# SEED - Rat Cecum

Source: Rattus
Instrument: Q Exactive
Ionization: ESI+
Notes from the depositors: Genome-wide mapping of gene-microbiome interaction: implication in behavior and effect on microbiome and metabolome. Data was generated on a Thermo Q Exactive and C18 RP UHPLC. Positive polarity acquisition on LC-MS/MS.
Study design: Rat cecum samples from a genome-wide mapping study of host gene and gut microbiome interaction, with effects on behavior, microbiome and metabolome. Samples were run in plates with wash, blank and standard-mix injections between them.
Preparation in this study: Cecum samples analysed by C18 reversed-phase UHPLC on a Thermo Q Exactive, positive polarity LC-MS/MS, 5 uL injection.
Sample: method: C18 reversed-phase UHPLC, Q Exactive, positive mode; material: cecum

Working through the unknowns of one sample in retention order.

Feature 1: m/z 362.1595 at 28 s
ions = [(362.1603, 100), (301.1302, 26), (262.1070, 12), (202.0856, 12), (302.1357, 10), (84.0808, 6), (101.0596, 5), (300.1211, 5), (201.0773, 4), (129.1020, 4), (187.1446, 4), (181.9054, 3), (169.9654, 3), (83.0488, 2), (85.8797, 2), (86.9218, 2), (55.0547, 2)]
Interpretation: Candidate ion formulas, none certain: C19H24NO6+ (49% of fragment height). Assuming C19H24NO6+: peaks explained: 262.1070 C14H16NO4+, 202.0856 C12H12NO2+, 101.0596 C5H9O2+, 83.0488 C5H7O+, 55.0547 C4H7+.

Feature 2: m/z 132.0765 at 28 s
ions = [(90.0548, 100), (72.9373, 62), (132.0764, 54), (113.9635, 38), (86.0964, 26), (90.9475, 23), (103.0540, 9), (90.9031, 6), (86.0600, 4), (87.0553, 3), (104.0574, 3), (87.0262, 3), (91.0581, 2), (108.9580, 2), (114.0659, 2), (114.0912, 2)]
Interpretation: Likely Creatine, CN(CC(=O)O)C(=N)N (C4H9N3O2, [M+H]+).

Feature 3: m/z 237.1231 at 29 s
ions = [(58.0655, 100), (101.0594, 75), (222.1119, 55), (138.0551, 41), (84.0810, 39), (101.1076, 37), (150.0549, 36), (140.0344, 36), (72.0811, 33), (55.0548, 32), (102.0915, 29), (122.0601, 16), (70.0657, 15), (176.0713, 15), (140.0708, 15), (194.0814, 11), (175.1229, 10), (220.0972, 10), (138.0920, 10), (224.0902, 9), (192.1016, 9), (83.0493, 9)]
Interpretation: Ion formula probably C12H17N2O3+. This ion alone may not settle the call. Confidence 0.82.
Annotated peaks: m/z 220.0972 C12H14NO3+ (NH3 lost); m/z 194.0814 C10H12NO3+ (C2H5N lost); m/z 192.1016 C11H14NO2+ (CH3NO lost); m/z 175.1229 C11H15N2+ (CH2O3 lost); m/z 150.0549 C8H8NO2+ (C4H9NO lost); m/z 140.0708 C7H10NO2+ (C5H7NO lost); m/z 140.0344 C6H6NO3+ (C6H11N lost); m/z 138.0920 C8H12NO+ (C4H5NO2 lost); m/z 138.0551 C7H8NO2+ (C5H9NO lost); m/z 122.0601 C7H8NO+ (C5H9NO2 lost); m/z 102.0915 C5H12NO+ (C7H5NO2 lost); m/z 101.1076 C5H13N2+ (C7H4O3 lost); m/z 101.0594 C5H9O2+ (C7H8N2O lost); m/z 84.0810 C5H10N+ (C7H7NO3 lost); m/z 83.0493 C5H7O+ (C7H10N2O2 lost); m/z 72.0811 C4H10N+ (C8H7NO3 lost); m/z 70.0657 C4H8N+ (C8H9NO3 lost); m/z 58.0655 C3H8N+ (C9H9NO3 lost); m/z 55.0548 C4H7+ (C8H10N2O3 lost)

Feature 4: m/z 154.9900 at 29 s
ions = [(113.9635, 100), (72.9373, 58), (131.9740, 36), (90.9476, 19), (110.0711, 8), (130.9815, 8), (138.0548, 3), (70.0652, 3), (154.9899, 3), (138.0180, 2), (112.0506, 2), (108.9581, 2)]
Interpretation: Likely inorganic or metal-containing ion. Confidence 0.80.

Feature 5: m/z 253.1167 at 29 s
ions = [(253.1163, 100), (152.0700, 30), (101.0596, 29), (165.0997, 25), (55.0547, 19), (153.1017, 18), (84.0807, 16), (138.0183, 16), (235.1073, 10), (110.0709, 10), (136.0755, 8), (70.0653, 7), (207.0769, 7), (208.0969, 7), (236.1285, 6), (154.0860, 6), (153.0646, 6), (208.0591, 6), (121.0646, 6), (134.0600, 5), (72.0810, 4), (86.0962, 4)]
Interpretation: [M+Na]+ of C10H18N2O4; best candidate, uncertain: N,N'-Diacetyl-lysine, CC(=O)NCCCCC(NC(C)=O)C(=O)O. Confidence 0.59.
Annotated peaks: m/z 253.1163 C10H18N2NaO4+ precursor; m/z 165.0997 C7H14N2NaO+ (C3H4O3 lost); m/z 154.0860 C8H12NO2+ (C2H6NNaO2 lost); m/z 153.1017 C8H13N2O+ (C2H5NaO3 lost); m/z 153.0646 C7H9N2O2+ (C3H9NaO2 lost); m/z 152.0700 C8H10NO2+ (C2H8NNaO2 lost); m/z 138.0183 C6H4NO3+ (C4H14NNaO lost); m/z 136.0755 C8H10NO+ (C2H8NNaO3 lost); m/z 134.0600 C8H8NO+ (C2H10NNaO3 lost); m/z 121.0646 C8H9O+ (C2H9N2NaO3 lost); m/z 101.0596 C5H9O2+ (C5H9N2NaO2 lost); m/z 86.0962 C5H12N+ (C5H6NNaO4 lost); m/z 84.0807 C5H10N+ (C5H8NNaO4 lost); m/z 72.0810 C4H10N+ (C6H8NNaO4 lost); m/z 70.0653 C4H8N+ (C6H10NNaO4 lost); m/z 55.0547 C4H7+ (C6H11N2NaO4 lost)
Structure candidates for C10H18N2O4 [M+Na]+, most likely first: N,N'-Diacetyl-lysine, CC(=O)NCCCCC(NC(C)=O)C(=O)O 0.59; not listed 0.41

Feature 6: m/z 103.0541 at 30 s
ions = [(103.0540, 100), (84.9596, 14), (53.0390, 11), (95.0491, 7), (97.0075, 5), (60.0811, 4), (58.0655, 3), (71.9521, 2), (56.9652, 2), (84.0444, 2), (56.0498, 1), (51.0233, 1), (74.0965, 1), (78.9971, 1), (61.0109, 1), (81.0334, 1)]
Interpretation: The ion is C8H7+. This scan alone may not settle the call.

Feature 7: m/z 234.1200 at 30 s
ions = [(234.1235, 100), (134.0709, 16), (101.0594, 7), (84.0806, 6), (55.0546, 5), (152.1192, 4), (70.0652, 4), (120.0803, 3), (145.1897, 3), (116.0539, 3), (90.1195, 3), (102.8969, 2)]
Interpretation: Small ions: 120.0803 C8H10N+, 101.0594 C5H9O2+, 84.0806 C5H10N+, 70.0652 C4H8N+, 55.0546 C4H7+. Often a marker: 120.0803 (phenylalanine immonium), 84.0806 (lysine or pipecolate immonium), 70.0652 (proline immonium); isomers are possible.

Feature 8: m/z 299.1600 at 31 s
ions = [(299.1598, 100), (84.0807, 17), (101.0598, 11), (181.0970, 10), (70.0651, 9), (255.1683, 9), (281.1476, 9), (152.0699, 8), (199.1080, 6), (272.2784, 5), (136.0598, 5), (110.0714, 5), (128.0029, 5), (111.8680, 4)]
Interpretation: Ion formula probably C14H23N2O5+. Confidence 0.62.
Annotated peaks: m/z 299.1598 C14H23N2O5+ precursor; m/z 199.1080 C9H15N2O3+ (C5H8O2 lost); m/z 181.0970 C9H13N2O2+ (C5H10O3 lost); m/z 152.0699 C8H10NO2+ (C6H13NO3 lost); m/z 136.0598 C4H10NO4+ (C10H13NO lost); m/z 101.0598 C5H9O2+ (C9H14N2O3 lost); m/z 84.0807 C5H10N+; m/z 70.0651 C4H8N+
